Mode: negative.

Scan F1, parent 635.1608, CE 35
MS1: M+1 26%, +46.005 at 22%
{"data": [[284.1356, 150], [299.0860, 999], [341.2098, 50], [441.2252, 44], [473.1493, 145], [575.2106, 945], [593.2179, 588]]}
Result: Ion formula probably C29H31O16-. A better scan would help confirm this. Some main peaks are unassigned, so the spectrum may be mixed. It comes off at 49.2 min.

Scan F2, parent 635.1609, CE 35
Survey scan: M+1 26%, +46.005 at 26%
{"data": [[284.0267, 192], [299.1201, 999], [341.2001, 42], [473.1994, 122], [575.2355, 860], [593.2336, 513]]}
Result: Ion formula probably C29H31O16-. A better scan would help confirm this. Some main peaks are unassigned, so the spectrum may be mixed. It comes off at 49.3 min.

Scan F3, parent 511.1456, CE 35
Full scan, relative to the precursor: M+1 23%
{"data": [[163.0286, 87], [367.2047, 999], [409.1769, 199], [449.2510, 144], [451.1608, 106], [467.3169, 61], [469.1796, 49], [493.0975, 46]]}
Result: Ion formula probably C23H27O13-. Some main peaks are unassigned, so the spectrum may be mixed. It comes off at 49.3 min.

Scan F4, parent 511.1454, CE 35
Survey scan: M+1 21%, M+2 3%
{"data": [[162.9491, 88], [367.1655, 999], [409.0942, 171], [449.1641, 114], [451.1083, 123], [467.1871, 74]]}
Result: Ion formula probably C23H27O13-. A better scan would help confirm this. Some main peaks are unassigned, so the spectrum may be mixed. It comes off at 49.3 min.

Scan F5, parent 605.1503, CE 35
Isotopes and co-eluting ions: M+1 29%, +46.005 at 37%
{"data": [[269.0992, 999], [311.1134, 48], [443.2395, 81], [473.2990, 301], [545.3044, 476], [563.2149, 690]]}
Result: Ion formula probably C28H29O15-. A better scan would help confirm this. Some main peaks are unassigned, so the spectrum may be mixed. It comes off at 49.3 min.

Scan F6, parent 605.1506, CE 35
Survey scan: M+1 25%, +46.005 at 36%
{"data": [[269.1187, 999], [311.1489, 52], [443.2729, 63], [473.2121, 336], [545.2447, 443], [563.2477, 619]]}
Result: Ion formula probably C28H29O15-. A better scan would help confirm this. Some main peaks are unassigned, so the spectrum may be mixed. It comes off at 49.4 min.

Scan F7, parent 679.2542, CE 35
{"data": [[603.4361, 218], [635.2662, 999, "C39H39O8-"], [647.2099, 452]]}
Result: Ion formula probably C40H39O10-. Confidence 0.54. The spectrum may be mixed. It comes off at 49.4 min.

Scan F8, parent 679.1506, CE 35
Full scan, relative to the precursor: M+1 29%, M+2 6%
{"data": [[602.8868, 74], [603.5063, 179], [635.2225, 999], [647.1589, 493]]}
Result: Ion formula probably C30H31O18-. A better scan would help confirm this. Some main peaks are unassigned, so the spectrum may be mixed. It comes off at 49.6 min.

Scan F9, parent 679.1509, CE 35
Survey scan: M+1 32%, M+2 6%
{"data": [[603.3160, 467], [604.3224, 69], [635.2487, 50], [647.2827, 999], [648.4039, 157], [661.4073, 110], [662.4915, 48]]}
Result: Ion formula probably C30H31O18-. A better scan would help confirm this. Some main peaks are unassigned, so the spectrum may be mixed. It comes off at 49.6 min.

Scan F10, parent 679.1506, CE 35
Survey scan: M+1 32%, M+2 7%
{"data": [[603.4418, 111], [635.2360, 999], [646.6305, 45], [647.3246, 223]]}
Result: Ion formula probably C30H31O18-. A better scan would help confirm this. Some main peaks are unassigned, so the spectrum may be mixed. It comes off at 49.6 min.

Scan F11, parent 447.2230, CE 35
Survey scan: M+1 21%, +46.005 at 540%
{"data": [[161.0117, 343], [315.2544, 999, "C18H35O4-"]]}
Result: Ion formula probably C21H35O10-. Confidence 0.66. It comes off at 49.6 min.

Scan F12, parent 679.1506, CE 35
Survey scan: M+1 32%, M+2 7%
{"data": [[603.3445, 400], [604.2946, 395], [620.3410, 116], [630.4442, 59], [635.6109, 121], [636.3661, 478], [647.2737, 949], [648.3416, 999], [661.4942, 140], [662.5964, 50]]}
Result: Ion formula probably C30H31O18-. A better scan would help confirm this. Some main peaks are unassigned, so the spectrum may be mixed. It comes off at 49.6 min.

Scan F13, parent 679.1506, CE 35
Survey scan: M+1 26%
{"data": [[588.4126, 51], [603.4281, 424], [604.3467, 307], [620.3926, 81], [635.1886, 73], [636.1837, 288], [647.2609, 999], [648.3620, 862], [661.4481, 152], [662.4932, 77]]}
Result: Ion formula probably C30H31O18-. A better scan would help confirm this. Some main peaks are unassigned, so the spectrum may be mixed. It comes off at 49.7 min.

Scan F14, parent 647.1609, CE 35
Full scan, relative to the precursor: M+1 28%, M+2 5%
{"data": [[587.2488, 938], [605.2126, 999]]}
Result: Composition C30H31O16-; not identified further. A better scan would help confirm this. Some main peaks are unassigned, so the spectrum may be mixed. It comes off at 49.7 min.

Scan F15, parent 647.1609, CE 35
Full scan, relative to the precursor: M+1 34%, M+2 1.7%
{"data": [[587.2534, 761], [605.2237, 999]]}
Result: Composition C30H31O16-; not identified further. A better scan would help confirm this. Some main peaks are unassigned, so the spectrum may be mixed. It comes off at 49.7 min.

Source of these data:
Listed for the study as a whole: Petroselinum crispum, blank sample
MS platform: LTQ-FT (Thermo Fisher Scientific)
Run details: tissue: shoot; organism: Petroselinum crispum; cultivar: Paramount
Study: LC-MS analysis of parsley
